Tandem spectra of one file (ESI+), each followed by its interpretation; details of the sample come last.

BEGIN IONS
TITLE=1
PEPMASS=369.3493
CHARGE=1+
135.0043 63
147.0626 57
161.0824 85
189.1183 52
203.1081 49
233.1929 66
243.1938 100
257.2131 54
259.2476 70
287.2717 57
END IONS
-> Best ion formula, uncertain: C27H45+. A better scan would help confirm this. Much of the strong signal is not assigned to this ion. Retention time: 1672 s.

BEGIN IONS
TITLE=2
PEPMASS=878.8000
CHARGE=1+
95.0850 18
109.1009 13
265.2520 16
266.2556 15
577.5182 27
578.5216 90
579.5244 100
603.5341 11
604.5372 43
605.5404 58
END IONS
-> Best ion formula, uncertain: C55H106NO6+. The selected precursor is its M+2 isotope peak. Retention time: 1669 s.

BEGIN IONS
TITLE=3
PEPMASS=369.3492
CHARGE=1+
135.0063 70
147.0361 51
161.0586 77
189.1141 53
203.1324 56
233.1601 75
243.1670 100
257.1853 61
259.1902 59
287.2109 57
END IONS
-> Composition C27H45+; not identified further. A better scan would help confirm this. Much of the strong signal is not assigned to this ion. Retention time: 1662 s.

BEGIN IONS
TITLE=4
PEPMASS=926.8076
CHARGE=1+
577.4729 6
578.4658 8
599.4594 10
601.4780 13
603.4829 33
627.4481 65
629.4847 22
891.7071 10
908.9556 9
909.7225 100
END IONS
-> Best ion formula, uncertain: C59H108NO6+. A better scan would help confirm this. Much of the strong signal is not assigned to this ion. Retention time: 1654 s.

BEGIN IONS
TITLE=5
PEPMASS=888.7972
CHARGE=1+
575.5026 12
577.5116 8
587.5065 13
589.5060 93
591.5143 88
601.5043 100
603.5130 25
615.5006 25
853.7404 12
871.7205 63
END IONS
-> Composition C56H106NO6+; not identified further. Retention time: 1667 s.

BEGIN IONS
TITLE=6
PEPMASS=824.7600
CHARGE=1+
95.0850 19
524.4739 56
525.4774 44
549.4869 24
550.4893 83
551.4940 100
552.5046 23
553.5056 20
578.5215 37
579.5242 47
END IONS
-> Small ions: 95.0850 C7H11+. No confident formula. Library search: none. Retention time: 1645 s.

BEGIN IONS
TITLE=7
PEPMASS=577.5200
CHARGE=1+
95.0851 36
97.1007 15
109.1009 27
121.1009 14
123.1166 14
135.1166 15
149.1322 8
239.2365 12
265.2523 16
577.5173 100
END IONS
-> Small ions: 149.1322 C11H17+, 135.1166 C10H15+, 123.1166 C9H15+, 121.1009 C9H13+, 109.1009 C8H13+, 97.1007 C7H13+, 95.0851 C7H11+. No confident formula. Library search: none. Retention time: 1650 s.

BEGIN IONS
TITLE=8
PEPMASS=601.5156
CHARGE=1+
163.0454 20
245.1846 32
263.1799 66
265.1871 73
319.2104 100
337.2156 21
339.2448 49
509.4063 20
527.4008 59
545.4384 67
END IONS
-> Best ion formula, uncertain: C39H69O4+. A better scan would help confirm this. Much of the strong signal is not assigned to this ion. Retention time: 1650 s.

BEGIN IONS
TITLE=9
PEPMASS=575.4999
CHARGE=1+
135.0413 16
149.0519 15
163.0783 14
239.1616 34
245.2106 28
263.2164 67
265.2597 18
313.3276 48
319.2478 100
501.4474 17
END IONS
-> Composition C37H67O4+; not identified further. A better scan would help confirm this. Much of the strong signal is not assigned to this ion. Retention time: 1649 s.

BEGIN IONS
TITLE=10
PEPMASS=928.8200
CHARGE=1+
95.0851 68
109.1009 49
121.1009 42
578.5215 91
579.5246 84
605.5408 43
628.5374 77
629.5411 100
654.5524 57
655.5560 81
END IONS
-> Composition C59H108NO6+; not identified further. The selected precursor is its M+2 isotope peak. Retention time: 1660 s.

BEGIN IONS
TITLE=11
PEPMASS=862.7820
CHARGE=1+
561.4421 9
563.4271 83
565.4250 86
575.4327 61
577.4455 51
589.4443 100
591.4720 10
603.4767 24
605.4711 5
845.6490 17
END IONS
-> Best ion formula, uncertain: C54H104NO6+. A better scan would help confirm this. Much of the strong signal is not assigned to this ion. Retention time: 1668 s.

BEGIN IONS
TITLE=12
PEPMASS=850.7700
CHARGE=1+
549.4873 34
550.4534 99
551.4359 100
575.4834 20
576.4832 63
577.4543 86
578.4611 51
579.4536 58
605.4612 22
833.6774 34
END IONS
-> Best ion formula, uncertain: C53H102NO6+. The selected precursor is its M+2 isotope peak. Retention time: 1644 s.

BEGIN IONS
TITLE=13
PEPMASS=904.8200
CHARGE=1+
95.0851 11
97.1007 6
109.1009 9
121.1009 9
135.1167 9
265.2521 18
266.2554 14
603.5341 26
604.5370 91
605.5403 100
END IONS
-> Composition C57H108NO6+; not identified further. The selected precursor is its M+2 isotope peak. Retention time: 1670 s.

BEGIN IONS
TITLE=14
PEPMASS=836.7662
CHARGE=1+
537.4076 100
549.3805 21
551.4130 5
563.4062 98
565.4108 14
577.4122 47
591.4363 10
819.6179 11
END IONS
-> Composition C52H102NO6+; not identified further. A better scan would help confirm this. Much of the strong signal is not assigned to this ion. Retention time: 1656 s.

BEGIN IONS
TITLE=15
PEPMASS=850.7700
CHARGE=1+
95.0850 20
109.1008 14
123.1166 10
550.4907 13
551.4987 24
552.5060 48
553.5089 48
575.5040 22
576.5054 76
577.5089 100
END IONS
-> Best ion formula, uncertain: C53H102NO6+. The selected precursor is its M+2 isotope peak. Retention time: 1652 s.

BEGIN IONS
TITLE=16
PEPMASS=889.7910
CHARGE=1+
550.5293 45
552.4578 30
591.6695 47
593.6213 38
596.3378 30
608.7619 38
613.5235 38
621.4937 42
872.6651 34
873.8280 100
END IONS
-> Best ion formula, uncertain: C55H105N2O6+. This ion alone may not settle the call. Retention time: 1646 s.

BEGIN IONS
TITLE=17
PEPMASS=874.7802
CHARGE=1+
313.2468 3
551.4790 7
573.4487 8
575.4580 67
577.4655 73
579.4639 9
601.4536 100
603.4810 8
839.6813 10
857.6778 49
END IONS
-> Best ion formula, uncertain: C55H104NO6+. A better scan would help confirm this. Much of the strong signal is not assigned to this ion. Retention time: 1659 s.

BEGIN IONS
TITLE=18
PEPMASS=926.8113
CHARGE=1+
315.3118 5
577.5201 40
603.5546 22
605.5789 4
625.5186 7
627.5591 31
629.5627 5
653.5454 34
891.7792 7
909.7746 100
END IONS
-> Composition C59H108NO6+; not identified further. Class: Glycerolipids. A better scan would help confirm this. Estimated probability 0.98. Retention time: 1663 s.
Annotated peaks: 603.5546 C36H75O6+; 625.5186 C41H69O4+; 627.5591 C41H73NO3+•; 653.5454 C43H73O4+; 891.7792 C59H103O5+

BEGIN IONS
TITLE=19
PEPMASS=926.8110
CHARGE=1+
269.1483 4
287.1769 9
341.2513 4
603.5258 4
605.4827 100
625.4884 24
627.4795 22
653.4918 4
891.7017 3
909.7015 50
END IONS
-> Best ion formula, uncertain: C59H108NO6+. Retention time: 1671 s.

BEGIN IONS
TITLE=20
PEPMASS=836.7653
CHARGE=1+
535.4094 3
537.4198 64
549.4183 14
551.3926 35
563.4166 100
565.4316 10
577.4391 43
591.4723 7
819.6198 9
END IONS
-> Composition C52H102NO6+; not identified further. A better scan would help confirm this. Much of the strong signal is not assigned to this ion. Retention time: 1665 s.

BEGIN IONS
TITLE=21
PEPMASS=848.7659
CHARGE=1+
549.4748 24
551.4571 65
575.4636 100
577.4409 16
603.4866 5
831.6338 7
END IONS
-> Best ion formula, uncertain: C53H102NO6+. Much of the strong signal is not assigned to this ion. Retention time: 1651 s.

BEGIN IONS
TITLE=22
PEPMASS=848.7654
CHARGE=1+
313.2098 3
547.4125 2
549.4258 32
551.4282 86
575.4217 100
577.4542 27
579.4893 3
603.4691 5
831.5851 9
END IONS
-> Composition C53H102NO6+; not identified further. A better scan would help confirm this. Much of the strong signal is not assigned to this ion. Retention time: 1661 s.

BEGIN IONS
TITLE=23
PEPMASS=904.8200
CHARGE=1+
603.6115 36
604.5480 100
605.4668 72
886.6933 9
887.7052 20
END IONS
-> Best ion formula, uncertain: C57H108NO6+. The selected precursor is its M+2 isotope peak. Retention time: 1670 s.

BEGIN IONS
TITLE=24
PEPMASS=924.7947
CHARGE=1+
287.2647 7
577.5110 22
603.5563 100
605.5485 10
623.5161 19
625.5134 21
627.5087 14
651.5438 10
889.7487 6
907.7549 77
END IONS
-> Composition C59H106NO6+; not identified further. Retention time: 1647 s.

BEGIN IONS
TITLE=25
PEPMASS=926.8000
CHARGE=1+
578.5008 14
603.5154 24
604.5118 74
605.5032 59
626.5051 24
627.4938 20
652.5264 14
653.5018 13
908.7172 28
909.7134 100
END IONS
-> Best ion formula, uncertain: C59H106NO6+. The selected precursor is its M+2 isotope peak. Retention time: 1644 s.

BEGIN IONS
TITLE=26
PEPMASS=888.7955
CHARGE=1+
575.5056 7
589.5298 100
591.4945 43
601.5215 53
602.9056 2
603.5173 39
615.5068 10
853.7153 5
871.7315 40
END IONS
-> Best ion formula, uncertain: C56H106NO6+. A better scan would help confirm this. Retention time: 1659 s.

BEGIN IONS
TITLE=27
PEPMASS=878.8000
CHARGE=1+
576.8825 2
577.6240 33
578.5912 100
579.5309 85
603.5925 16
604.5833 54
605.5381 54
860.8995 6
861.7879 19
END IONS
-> Best ion formula, uncertain: C55H106NO6+. The selected precursor is its M+2 isotope peak. Estimated probability 0.55. Retention time: 1670 s.

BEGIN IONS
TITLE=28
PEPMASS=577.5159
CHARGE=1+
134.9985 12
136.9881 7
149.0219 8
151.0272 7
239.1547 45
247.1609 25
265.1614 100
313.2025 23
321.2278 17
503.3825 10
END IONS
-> Best ion formula, uncertain: C37H69O4+. A better scan would help confirm this. Much of the strong signal is not assigned to this ion. Retention time: 1672 s.

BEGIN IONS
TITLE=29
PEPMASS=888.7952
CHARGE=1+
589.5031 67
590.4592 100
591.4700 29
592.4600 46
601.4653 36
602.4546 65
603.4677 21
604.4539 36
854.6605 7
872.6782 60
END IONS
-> Best ion formula, uncertain: C56H106NO6+. A better scan would help confirm this. Much of the strong signal is not assigned to this ion. Retention time: 1658 s.

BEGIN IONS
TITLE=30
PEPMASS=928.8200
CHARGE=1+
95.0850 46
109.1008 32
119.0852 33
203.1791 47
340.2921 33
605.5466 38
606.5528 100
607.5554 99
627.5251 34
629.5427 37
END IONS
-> Composition C59H108NO6+; not identified further. Class: Glycerolipids. The selected precursor is its M+2 isotope peak. Estimated probability 0.97. Retention time: 1668 s.

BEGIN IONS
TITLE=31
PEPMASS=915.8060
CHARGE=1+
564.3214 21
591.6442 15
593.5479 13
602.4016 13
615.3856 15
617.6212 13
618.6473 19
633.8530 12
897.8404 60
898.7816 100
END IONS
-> Composition C57H107N2O6+; not identified further. This ion alone may not settle the call. Retention time: 1648 s.

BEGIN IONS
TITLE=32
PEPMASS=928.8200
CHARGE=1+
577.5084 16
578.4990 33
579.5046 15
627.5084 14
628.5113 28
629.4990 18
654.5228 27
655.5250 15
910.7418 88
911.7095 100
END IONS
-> Best ion formula, uncertain: C59H108NO6+. The selected precursor is its M+2 isotope peak. Retention time: 1660 s.

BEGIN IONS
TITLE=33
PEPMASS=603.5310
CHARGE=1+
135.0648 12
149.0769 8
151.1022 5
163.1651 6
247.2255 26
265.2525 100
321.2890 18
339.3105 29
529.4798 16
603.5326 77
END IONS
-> Best ion formula, uncertain: C39H71O4+. Estimated probability 0.80. Retention time: 1673 s.
Annotated peaks: 135.0648 C5H11O4+; 247.2255 C14H31O3+; 265.2525 C18H33O+; 603.5326 C39H71O4+ precursor

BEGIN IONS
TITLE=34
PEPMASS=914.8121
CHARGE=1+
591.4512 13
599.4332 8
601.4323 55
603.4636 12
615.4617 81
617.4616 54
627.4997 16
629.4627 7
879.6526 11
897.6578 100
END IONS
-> Best ion formula, uncertain: C58H108NO6+. Much of the strong signal is not assigned to this ion. Retention time: 1664 s.

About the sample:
Organism or sample type: Homo sapiens
MS platform: LTQ Velos ETD
Clinical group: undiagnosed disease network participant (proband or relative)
Method: LC-MS/MS lipidomics, positive mode
Material: blood plasma
Project: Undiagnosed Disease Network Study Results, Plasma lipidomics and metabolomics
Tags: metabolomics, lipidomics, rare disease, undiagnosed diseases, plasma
